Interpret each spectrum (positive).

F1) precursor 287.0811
70.9208 58
86.0022 37
94.9827 37
128.9950 60
129.0013 71
129.0152 75
129.0362 97
129.0494 45
129.0903 124
129.1203 53
129.1408 54
129.1610 56
143.0275 98
168.1650 48
177.0672 999 C7H14O3P+ loss of C2H7O3P
191.1042 42
192.8071 93
192.8251 96
192.8755 64
192.8930 62
192.9324 71
192.9492 84
196.2381 37
222.0895 43
255.1288 47
262.7756 98
281.9634 45
Assignment: Ion formula probably C9H21O6P2+. A better scan would help confirm this. It comes off at 259 s.
Chance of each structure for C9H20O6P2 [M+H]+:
CCC1(COP(C)(=O)OC)COP(C)(=O)OC1 0.32
other 0.68

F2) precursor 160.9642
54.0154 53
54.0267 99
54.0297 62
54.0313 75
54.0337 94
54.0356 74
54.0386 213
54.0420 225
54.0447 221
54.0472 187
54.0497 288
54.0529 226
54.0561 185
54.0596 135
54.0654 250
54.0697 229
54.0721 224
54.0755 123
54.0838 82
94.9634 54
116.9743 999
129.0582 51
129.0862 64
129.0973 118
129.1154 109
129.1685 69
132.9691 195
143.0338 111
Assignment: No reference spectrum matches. No confident formula. Neutral losses: CO to 132.9691, CO2 to 116.9743. It comes off at 300 s.

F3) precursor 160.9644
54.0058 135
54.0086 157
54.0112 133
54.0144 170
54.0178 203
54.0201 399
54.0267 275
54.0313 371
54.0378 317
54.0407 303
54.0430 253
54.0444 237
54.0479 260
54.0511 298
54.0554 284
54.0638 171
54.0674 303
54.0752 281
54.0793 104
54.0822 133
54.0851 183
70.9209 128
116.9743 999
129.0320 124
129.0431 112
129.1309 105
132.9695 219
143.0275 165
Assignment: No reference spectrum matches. No confident formula. Neutral losses: CO to 132.9695, CO2 to 116.9743. It comes off at 347 s.

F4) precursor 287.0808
76.9150 58
94.9569 56
128.9937 57
129.0086 68
129.0372 57
129.0527 60
129.0608 74
129.0792 43
129.0829 45
129.1124 75
129.1532 49
143.0237 100
144.9969 32
168.1661 49
177.0670 999 C7H14O3P+ loss of C2H7O3P
192.8199 65
192.8584 64
192.8840 83
192.9374 53
192.9620 72
193.0407 41
262.7605 71
Assignment: Likely formula C9H20O6P2 ([M+H]+, ion C9H21O6P2+). It comes off at 355 s.
Chance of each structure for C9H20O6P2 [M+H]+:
CCC1(COP(C)(=O)OC)COP(C)(=O)OC1 0.45
other 0.55

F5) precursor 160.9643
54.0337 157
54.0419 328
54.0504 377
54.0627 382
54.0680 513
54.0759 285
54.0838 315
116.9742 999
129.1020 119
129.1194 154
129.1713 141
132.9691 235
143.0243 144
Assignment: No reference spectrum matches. No confident formula. Neutral losses: CO to 132.9691, CO2 to 116.9742. It comes off at 442 s.

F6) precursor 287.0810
129.0942 87
129.1372 98
129.1681 69
143.0275 109
162.1810 43
168.1726 56
177.0671 999 C7H14O3P+ loss of C2H7O3P
192.8328 100
192.8476 99
192.8784 94
192.8954 86
192.9092 94
192.9599 97
193.0042 101
193.0236 62
193.0307 56
193.0605 41
193.0843 90
262.7684 115
Assignment: Ion formula probably C9H21O6P2+. A better scan would help confirm this. It comes off at 452 s.
Chance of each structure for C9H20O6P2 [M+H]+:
CCC1(COP(C)(=O)OC)COP(C)(=O)OC1 0.24
other 0.76

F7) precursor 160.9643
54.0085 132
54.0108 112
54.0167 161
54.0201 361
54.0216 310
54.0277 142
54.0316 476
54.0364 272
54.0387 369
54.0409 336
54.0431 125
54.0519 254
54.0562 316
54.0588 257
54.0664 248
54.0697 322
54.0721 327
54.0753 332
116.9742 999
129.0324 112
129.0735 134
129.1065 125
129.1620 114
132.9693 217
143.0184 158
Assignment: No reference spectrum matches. No confident formula. Neutral losses: CO to 132.9693, CO2 to 116.9742. It comes off at 497 s.

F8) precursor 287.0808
115.9613 38
128.9998 39
129.0249 64
129.0376 65
129.0672 80
129.0764 61
129.0986 38
129.1104 33
129.1209 88
143.0247 93
156.9707 43
163.1128 38
165.1854 32
177.0670 999 C7H14O3P+ loss of C2H7O3P
192.7731 43
192.7902 117
192.8166 38
192.8481 82
192.8675 82
192.8873 73
192.9101 76
192.9902 82
193.0694 57
198.9730 38
200.9848 38
262.7765 72
Assignment: Likely formula C9H20O6P2 ([M+H]+, ion C9H21O6P2+). A better scan would help confirm this. It comes off at 501 s.
Chance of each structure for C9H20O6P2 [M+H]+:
CCC1(COP(C)(=O)OC)COP(C)(=O)OC1 0.24
other 0.76

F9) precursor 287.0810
96.0125 39
129.0275 44
129.0529 60
129.0650 81
129.0849 81
129.0941 69
129.1101 99
129.1227 79
129.1392 60
129.1594 43
129.1692 82
143.0203 128
168.1627 44
170.9747 51
177.0669 999 C7H14O3P+ loss of C2H7O3P
192.7765 96
192.7988 72
192.8177 99
192.8563 119
192.9097 54
192.9534 91
192.9711 80
193.0488 86
193.1086 52
193.1279 52
202.8126 39
262.7577 98
Assignment: Tentatively CCC1(COP(C)(=O)OC)COP(C)(=O)OC1 (C9H20O6P2, [M+H]+). A better scan would help confirm this. It comes off at 552 s.
Chance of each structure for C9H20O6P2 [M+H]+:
CCC1(COP(C)(=O)OC)COP(C)(=O)OC1 0.62
other 0.38

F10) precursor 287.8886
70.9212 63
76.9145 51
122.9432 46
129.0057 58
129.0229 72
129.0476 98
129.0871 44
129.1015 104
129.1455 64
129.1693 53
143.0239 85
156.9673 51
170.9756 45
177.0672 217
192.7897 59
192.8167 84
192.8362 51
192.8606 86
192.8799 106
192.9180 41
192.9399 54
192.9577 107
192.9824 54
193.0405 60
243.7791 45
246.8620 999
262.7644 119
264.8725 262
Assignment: Reads as inorganic or metal-containing ion. It comes off at 601 s.

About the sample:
Mass spectrometer: LTQ Orbitrap
Run type: blank
Method: positive ionization, DDA, LTQ Orbitrap
Dataset: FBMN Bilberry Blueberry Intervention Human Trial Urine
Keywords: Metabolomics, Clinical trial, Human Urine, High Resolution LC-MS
